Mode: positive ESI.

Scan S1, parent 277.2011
• 171.1381; I=100 C10H19O2+
• 235.1695; I=20
Call: Ion C14H29O5+, likely [M+H]+ of C14H28O5; structure open. This scan alone may not settle the call. Retention time: 542 s.
Structure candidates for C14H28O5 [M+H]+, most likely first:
- 2-[2-(2-hydroxyethoxy)ethoxy]ethyl octanoate, CCCCCCCC(=O)OCCOCCOCCO (0.31)
- 2-[2-(2-hydroxyethoxy)ethoxy]ethyl 2-ethylhexanoate, CCCCC(CC)C(=O)OCCOCCOCCO (0.04)
- something else (0.65)

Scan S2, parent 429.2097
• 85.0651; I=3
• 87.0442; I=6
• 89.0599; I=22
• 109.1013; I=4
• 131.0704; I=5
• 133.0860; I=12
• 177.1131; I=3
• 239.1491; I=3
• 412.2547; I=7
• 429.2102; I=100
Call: Low-mass fragments fit 133.0860 C6H13O3+, 131.0704 C6H11O3+, 109.1013 C8H13+, 89.0599 C4H9O2+, 87.0442 C4H7O2+, 85.0651 C5H9O+. Retention time: 543 s.

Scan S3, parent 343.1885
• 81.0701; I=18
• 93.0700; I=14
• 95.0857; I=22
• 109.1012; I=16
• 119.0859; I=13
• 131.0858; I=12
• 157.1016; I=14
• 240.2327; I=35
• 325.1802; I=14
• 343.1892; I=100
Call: Low-mass fragments fit 157.1016 C12H13+, 131.0858 C10H11+, 119.0859 C9H11+, 109.1012 C8H13+, 95.0857 C7H11+, 93.0700 C7H9+, 81.0701 C6H9+. Retention time: 565 s.

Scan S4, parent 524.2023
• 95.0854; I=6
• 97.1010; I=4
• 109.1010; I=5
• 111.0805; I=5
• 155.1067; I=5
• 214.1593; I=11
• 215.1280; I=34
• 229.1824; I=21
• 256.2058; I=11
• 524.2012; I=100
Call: Low-mass fragments fit 155.1067 C9H15O2+, 111.0805 C7H11O+, 109.1010 C8H13+, 97.1010 C7H13+, 95.0854 C7H11+. Tentative formulas, best first: C27H30N3O8+ (93% of fragment height). Retention time: 567 s.

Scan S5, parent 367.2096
• 85.1014; I=54 C6H13+
• 95.0856; I=13 C7H11+
• 107.0855; I=11 C8H11+
• 109.0649; I=12 C7H9O+
• 119.0856; I=13 C9H11+
• 159.1170; I=12 C12H15+
• 247.1695; I=13 C16H23O2+
• 285.2218; I=14
• 303.2314; I=19
• 367.2086; I=100 C18H32NaO6+ (precursor)
Call: Ion C18H32NaO6+, likely [M+Na]+ of C18H32O6; structure open. Another ion of the same compound would help confirm this. Retention time: 578 s.

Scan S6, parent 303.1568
• 81.0702; I=9 C6H9+
• 95.0856; I=12 C7H11+
• 107.0855; I=9 C8H11+
• 109.1013; I=11 C8H13+
• 119.0857; I=11 C9H11+
• 243.1384; I=8 C16H19O2+
• 257.1903; I=10
• 285.1491; I=8
• 285.1848; I=14
• 303.1573; I=100 C16H24NaO4+ (precursor)
Call: Ion formula probably C16H24NaO4+. Retention time: 589 s.

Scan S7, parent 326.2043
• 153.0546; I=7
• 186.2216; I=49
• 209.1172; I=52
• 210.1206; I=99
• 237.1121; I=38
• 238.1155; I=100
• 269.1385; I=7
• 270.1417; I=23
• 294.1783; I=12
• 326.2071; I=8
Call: Ion formula C18H29O5+; adduct and structure open. The selected precursor is its M+1 isotope peak. Retention time: 607 s.

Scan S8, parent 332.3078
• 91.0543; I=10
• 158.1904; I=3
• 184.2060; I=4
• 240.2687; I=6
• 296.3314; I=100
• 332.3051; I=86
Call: Precursor loses HCl to 296.3314. Low-mass fragments fit 91.0543 C7H7+. Tentative formulas, best first: C20H43ClN+ (100% of fragment height). Retention time: 629 s.

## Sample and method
Source given for the study: environmental samples
Acquired on: Q Exactive
Material: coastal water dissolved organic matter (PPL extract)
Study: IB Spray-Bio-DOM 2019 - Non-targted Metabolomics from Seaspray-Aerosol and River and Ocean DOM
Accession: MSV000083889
